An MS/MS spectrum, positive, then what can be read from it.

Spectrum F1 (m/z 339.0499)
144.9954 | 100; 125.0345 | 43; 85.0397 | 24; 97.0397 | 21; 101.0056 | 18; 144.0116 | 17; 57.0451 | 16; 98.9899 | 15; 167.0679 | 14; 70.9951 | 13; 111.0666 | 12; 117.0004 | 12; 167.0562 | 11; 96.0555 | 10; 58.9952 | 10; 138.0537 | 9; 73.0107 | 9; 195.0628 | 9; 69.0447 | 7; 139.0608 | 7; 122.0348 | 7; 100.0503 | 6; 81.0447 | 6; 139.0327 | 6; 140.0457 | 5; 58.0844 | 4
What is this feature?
Fragments with one fitting formula: 125.0345 C5H5N2O2+, 111.0666 C4H7N4+, 97.0397 C4H5N2O+, 85.0397 C3H5N2O+, 57.0451 C2H5N2+. It comes off at 164 s.

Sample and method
Organism or sample type: Homo sapiens
Material: cord serum
Method: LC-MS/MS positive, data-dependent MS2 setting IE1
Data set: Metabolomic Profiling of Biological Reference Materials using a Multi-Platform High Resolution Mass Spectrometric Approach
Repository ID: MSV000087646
